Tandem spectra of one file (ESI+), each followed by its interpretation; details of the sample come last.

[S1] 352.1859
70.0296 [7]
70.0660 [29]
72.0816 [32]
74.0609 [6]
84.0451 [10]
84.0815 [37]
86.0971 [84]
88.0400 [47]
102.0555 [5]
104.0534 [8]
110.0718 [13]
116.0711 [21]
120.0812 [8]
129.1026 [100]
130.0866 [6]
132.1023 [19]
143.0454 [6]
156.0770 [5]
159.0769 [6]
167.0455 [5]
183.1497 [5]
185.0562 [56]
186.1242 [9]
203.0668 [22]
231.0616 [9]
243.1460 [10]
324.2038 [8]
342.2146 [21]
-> Likely formula C17H25N3O5 ([M+H]+, ion C17H26N3O5+). This scan alone may not settle the call. (p = 0.81). RT = 471 s.
Annotated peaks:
  203.0668 = C7H11N2O5+
  186.1242 = C8H16N3O2+
  185.0562 = C7H9N2O4+
  183.1497 = C10H19N2O+
  167.0455 = C7H7N2O3+
  159.0769 = C6H11N2O3+
  156.0770 = C6H10N3O2+
  143.0454 = C5H7N2O3+
  132.1023 = C6H14NO2+
  130.0866 = C6H12NO2+
  129.1026 = C6H13N2O+
  120.0812 = C8H10N+
  116.0711 = C5H10NO2+
  110.0718 = C5H8N3+
  102.0555 = C4H8NO2+
  88.0400 = C3H6NO2+
  86.0971 = C5H12N+
  84.0815 = C5H10N+
  84.0451 = C4H6NO+
  74.0609 = C3H8NO+
  72.0816 = C4H10N+
  70.0660 = C4H8N+
  70.0296 = C3H4NO+
Ranked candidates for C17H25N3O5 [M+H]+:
  Gly-Leu-Tyr, CC(C)CC(NC(=O)CN)C(=O)NC(Cc1ccc(O)cc1)C(=O)O (11%)
  Gly-Ile-Tyr, CCC(C)C(NC(=O)CN)C(=O)NC(Cc1ccc(O)cc1)C(=O)O (4%)
  none of these (85%)

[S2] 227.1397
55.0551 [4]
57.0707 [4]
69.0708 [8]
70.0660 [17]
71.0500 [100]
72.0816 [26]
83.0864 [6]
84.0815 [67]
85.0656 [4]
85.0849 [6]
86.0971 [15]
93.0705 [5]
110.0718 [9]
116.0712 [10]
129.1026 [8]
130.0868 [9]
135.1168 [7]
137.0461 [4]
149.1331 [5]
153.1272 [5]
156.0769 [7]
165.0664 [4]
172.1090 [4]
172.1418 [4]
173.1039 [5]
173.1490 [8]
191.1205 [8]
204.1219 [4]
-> Ion formula probably C11H19N2O3+. The call may need more than this one scan. (p = 0.80). RT = 471 s.
Annotated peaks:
  165.0664 = C8H9N2O2+ loss of C3H10O
  153.1272 = C10H17O+ loss of CH2N2O2
  135.1168 = C10H15+ loss of CH4N2O3
  130.0868 = C6H12NO2+ loss of C5H7NO
  129.1026 = C6H13N2O+ loss of C5H6O2
  116.0712 = C5H10NO2+
  93.0705 = C7H9+
  86.0971 = C5H12N+
  85.0656 = C5H9O+
  84.0815 = C5H10N+
  83.0864 = C6H11+
  72.0816 = C4H10N+
  71.0500 = C4H7O+
  70.0660 = C4H8N+
  69.0708 = C5H9+
  55.0551 = C4H7+

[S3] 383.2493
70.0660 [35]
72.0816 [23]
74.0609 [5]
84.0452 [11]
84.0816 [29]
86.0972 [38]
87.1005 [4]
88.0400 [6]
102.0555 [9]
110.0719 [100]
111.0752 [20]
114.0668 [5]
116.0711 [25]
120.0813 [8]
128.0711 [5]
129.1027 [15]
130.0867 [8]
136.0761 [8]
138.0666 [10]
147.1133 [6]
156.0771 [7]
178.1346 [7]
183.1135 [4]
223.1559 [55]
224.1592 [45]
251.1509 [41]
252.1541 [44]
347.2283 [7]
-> Tentatively CCC(C)C(NC(=O)C(Cc1cnc[nH]1)NC(=O)C(N)CC(C)C)C(=O)O or a related isomer (C18H31N5O4, [M+H]+). The selected precursor is its M+1 isotope peak. (p = 0.52). RT = 474 s

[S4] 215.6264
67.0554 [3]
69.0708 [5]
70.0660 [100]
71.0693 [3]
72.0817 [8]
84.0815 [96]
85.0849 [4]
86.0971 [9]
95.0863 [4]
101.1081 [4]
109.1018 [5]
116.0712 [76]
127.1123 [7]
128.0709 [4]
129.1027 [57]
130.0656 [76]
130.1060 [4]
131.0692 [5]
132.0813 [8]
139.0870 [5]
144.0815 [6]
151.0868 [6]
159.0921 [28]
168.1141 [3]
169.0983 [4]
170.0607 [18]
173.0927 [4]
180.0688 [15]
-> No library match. Formula: undetermined. RT = 478 s

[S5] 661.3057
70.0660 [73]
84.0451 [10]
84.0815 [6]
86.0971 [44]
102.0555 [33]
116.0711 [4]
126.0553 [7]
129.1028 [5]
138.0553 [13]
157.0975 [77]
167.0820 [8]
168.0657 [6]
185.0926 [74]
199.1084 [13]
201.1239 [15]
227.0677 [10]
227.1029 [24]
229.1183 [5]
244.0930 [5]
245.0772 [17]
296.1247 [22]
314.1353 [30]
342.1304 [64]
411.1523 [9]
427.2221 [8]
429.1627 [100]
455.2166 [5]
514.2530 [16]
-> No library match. Formula: undetermined. Fragments with one fitting formula: 129.1028 C6H13N2O+, 102.0555 C4H8NO2+, 86.0971 C5H12N+, 84.0815 C5H10N+, 84.0451 C4H6NO+, 70.0660 C4H8N+. RT = 484 s

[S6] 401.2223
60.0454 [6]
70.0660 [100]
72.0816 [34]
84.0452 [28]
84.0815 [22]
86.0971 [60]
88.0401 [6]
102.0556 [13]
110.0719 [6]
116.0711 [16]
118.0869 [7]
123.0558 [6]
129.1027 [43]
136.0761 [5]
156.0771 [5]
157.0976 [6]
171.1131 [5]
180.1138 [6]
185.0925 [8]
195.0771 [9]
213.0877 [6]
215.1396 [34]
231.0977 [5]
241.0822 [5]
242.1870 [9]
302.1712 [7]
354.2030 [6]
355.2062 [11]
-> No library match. Candidate ion formulas, none certain: C18H33N4O4S+ 0.20. Fragments with one fitting formula: 156.0771 C6H10N3O2+, 123.0558 C6H7N2O+, 118.0869 C5H12NO2+, 116.0711 C5H10NO2+, 110.0719 C5H8N3+, 102.0556 C4H8NO2+, 88.0401 C3H6NO2+, 86.0971 C5H12N+, 84.0815 C5H10N+, 84.0452 C4H6NO+, 72.0816 C4H10N+, 70.0660 C4H8N+, 60.0454 C2H6NO+. RT = 498 s

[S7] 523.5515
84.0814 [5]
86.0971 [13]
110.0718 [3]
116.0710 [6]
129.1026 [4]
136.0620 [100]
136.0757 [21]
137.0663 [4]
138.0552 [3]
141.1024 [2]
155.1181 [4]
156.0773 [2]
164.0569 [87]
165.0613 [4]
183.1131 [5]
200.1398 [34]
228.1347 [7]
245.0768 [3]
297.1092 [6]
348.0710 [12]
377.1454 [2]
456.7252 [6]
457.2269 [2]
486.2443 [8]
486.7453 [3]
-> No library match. Formula: undetermined. Fragments with one fitting formula: 116.0710 C5H10NO2+, 86.0971 C5H12N+. RT = 504 s

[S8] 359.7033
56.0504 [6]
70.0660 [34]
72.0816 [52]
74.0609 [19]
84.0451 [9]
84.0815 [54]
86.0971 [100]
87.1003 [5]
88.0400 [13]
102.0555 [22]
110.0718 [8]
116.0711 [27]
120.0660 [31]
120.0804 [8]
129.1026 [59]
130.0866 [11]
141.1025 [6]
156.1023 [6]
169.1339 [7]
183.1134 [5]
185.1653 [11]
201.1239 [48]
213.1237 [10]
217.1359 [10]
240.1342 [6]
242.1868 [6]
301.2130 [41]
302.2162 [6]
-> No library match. Formula: undetermined. Fragments with one fitting formula: 120.0660 C4H10NO3+, 116.0711 C5H10NO2+, 110.0718 C5H8N3+, 102.0555 C4H8NO2+, 88.0400 C3H6NO2+, 86.0971 C5H12N+, 84.0815 C5H10N+, 84.0451 C4H6NO+, 74.0609 C3H8NO+, 72.0816 C4H10N+, 70.0660 C4H8N+, 56.0504 C3H6N+. RT = 505 s

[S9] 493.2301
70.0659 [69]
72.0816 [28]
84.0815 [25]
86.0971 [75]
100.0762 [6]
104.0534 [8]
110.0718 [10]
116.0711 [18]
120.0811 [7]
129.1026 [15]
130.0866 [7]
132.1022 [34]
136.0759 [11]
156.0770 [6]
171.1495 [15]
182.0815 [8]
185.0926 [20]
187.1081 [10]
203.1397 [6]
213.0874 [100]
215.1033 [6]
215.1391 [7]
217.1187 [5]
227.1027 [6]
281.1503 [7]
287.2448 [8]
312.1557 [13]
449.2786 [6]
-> Ion formula probably C23H33N4O8+. (p = 0.57). RT = 505 s.
Annotated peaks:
  312.1557 = C14H22N3O5+
  281.1503 = C14H21N2O4+
  227.1027 = C10H15N2O4+
  217.1187 = C9H17N2O4+
  215.1391 = C10H19N2O3+
  215.1033 = C9H15N2O4+
  213.0874 = C9H13N2O4+
  203.1397 = C9H19N2O3+
  187.1081 = C8H15N2O3+
  185.0926 = C8H13N2O3+
  182.0815 = C9H12NO3+
  171.1495 = C9H19N2O+
  156.0770 = C6H10N3O2+
  136.0759 = C8H10NO+
  132.1022 = C6H14NO2+
  130.0866 = C6H12NO2+
  129.1026 = C6H13N2O+
  120.0811 = C8H10N+
  116.0711 = C5H10NO2+
  110.0718 = C5H8N3+
  100.0762 = C5H10NO+
  86.0971 = C5H12N+
  84.0815 = C5H10N+
  72.0816 = C4H10N+
  70.0659 = C4H8N+

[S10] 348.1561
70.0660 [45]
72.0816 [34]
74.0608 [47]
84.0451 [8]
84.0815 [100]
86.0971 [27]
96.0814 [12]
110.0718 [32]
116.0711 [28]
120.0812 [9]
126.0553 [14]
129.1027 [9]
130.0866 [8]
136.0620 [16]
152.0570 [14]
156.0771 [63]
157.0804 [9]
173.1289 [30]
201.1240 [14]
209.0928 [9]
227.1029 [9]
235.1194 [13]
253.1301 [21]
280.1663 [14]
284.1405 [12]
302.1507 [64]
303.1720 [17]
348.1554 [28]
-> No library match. Candidate ion formulas, none certain: C17H22N3O5+ 0.90. If right, neutral C17H21N3O5, [M+H]+. Under C17H22N3O5+: main product ions: 302.1507 C16H20N3O3+, 284.1405 C16H18N3O2+, 227.1029 C10H15N2O4+, 209.0928 C10H13N2O3+, 201.1240 C9H17N2O3+, 173.1289 C8H17N2O2+, 156.0771 C6H10N3O2+, 152.0570 C4H10NO5+, 136.0620 C4H10NO4+, 130.0866 C6H12NO2+, 129.1027 C6H13N2O+, 126.0553 C6H8NO2+, 120.0812 C8H10N+, 116.0711 C5H10NO2+, 110.0718 C5H8N3+, 96.0814 C6H10N+, 86.0971 C5H12N+, 84.0815 C5H10N+, 84.0451 C4H6NO+, 74.0608 C3H8NO+, 72.0816 C4H10N+, 70.0660 C4H8N+. Losses from the precursor: CH2O2 to 302.1507, CH2O2 + H2O to 284.1405. RT = 506 s

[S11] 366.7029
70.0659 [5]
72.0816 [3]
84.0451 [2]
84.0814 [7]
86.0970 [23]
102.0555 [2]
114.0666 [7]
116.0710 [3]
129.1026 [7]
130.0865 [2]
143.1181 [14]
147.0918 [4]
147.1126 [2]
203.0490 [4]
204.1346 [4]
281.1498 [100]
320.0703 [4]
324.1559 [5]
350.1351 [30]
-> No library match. Formula: undetermined. Fragments with one fitting formula: 114.0666 C4H8N3O+, 86.0970 C5H12N+, 84.0814 C5H10N+. RT = 513 s

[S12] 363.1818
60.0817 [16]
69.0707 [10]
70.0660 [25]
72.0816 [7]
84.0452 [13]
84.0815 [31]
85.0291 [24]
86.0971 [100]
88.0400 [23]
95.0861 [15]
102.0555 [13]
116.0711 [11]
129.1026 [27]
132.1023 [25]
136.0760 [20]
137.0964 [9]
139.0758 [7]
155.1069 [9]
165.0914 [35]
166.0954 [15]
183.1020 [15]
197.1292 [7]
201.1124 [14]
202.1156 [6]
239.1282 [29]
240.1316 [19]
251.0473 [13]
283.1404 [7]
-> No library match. Formula: undetermined. Fragments with one fitting formula: 116.0711 C5H10NO2+, 102.0555 C4H8NO2+, 95.0861 C7H11+, 88.0400 C3H6NO2+, 86.0971 C5H12N+, 85.0291 C4H5O2+, 84.0815 C5H10N+, 84.0452 C4H6NO+, 72.0816 C4H10N+, 70.0660 C4H8N+, 69.0707 C5H9+, 60.0817 C3H10N+. RT = 515 s

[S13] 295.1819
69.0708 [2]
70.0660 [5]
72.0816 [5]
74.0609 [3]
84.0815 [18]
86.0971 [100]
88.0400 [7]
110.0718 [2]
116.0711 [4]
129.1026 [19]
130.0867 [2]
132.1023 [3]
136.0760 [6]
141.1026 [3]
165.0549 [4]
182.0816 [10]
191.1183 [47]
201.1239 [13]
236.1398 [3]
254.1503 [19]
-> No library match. Candidate ion formulas, none certain: C19H23N2O+ 0.26. Fragments with one fitting formula: 88.0400 C3H6NO2+, 86.0971 C5H12N+, 84.0815 C5H10N+, 70.0660 C4H8N+. RT = 518 s

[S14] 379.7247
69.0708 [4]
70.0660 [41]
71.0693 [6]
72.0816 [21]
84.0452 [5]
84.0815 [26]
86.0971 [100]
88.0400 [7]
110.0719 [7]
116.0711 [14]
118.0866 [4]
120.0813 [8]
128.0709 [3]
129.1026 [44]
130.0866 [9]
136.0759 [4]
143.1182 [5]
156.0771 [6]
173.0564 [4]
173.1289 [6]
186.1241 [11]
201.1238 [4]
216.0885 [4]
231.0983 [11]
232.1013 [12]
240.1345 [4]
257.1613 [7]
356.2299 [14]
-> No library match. Formula: undetermined. Fragments with one fitting formula: 156.0771 C6H10N3O2+, 120.0813 C8H10N+, 116.0711 C5H10NO2+, 110.0719 C5H8N3+, 88.0400 C3H6NO2+, 86.0971 C5H12N+, 84.0815 C5H10N+, 72.0816 C4H10N+, 70.0660 C4H8N+. RT = 519 s

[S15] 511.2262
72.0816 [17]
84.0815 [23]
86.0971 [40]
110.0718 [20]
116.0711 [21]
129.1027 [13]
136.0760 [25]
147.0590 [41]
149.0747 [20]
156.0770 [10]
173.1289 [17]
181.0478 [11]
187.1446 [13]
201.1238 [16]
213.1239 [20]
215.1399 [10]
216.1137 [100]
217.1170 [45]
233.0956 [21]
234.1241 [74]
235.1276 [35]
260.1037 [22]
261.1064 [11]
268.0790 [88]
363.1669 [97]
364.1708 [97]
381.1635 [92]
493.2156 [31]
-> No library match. Formula: undetermined. Losses from the precursor: H2O to 493.2156. Fragments with one fitting formula: 156.0770 C6H10N3O2+, 116.0711 C5H10NO2+, 110.0718 C5H8N3+, 86.0971 C5H12N+, 84.0815 C5H10N+, 72.0816 C4H10N+. RT = 528 s

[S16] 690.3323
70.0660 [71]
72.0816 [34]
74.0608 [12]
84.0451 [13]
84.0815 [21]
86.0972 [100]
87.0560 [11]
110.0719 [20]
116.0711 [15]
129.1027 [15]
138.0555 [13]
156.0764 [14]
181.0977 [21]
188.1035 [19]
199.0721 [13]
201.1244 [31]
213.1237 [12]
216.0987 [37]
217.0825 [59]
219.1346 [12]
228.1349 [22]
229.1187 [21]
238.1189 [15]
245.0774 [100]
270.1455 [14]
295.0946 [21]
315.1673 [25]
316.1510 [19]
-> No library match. Formula: undetermined. Fragments with one fitting formula: 138.0555 C7H8NO2+, 116.0711 C5H10NO2+, 110.0719 C5H8N3+, 87.0560 C3H7N2O+, 86.0972 C5H12N+, 84.0815 C5H10N+, 84.0451 C4H6NO+, 74.0608 C3H8NO+, 72.0816 C4H10N+, 70.0660 C4H8N+. RT = 538 s

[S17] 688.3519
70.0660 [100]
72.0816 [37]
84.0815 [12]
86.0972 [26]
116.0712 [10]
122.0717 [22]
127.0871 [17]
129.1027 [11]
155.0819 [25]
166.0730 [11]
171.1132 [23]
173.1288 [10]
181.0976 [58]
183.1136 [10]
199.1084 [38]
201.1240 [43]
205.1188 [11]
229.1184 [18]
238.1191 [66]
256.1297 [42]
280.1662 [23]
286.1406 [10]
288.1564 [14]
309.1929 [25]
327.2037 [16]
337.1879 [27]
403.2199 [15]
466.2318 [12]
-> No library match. Formula: undetermined. Fragments with one fitting formula: 129.1027 C6H13N2O+, 127.0871 C6H11N2O+, 122.0717 C6H8N3+, 116.0712 C5H10NO2+, 86.0972 C5H12N+, 84.0815 C5H10N+, 72.0816 C4H10N+, 70.0660 C4H8N+. RT = 538 s

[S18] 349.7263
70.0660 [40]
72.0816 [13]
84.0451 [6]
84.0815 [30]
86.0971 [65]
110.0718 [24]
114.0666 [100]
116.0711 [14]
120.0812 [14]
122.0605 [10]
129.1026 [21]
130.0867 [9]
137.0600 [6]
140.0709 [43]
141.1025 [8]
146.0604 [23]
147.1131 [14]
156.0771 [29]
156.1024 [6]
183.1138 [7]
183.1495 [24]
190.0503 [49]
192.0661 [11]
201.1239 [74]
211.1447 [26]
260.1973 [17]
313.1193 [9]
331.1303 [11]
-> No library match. Formula: undetermined. Fragments with one fitting formula: 147.1131 C6H15N2O2+, 122.0605 C7H8NO+, 120.0812 C8H10N+, 116.0711 C5H10NO2+, 114.0666 C4H8N3O+, 110.0718 C5H8N3+, 86.0971 C5H12N+, 84.0815 C5H10N+, 84.0451 C4H6NO+, 72.0816 C4H10N+, 70.0660 C4H8N+. RT = 557 s

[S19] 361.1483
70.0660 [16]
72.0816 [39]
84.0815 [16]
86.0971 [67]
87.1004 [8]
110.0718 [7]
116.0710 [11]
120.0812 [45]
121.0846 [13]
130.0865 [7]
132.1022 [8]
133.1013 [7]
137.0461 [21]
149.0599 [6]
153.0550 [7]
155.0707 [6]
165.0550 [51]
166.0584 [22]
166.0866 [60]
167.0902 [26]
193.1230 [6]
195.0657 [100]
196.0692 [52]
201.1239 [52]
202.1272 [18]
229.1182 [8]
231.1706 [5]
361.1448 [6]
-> Likely formula C19H21NO6 ([M+H]+, ion C19H22NO6+). The selected precursor is its M+1 isotope peak. (p = 0.71). RT = 573 s

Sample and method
Sample origin: Mus musculus
Instrument: Q-Exactive
Study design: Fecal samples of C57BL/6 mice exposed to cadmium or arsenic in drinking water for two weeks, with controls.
Method: nanoLC Q-Exactive positive DDA
Strain: C57BL/6
Material: feces
Time: 2 weeks exposure
Medium: drinking water
Data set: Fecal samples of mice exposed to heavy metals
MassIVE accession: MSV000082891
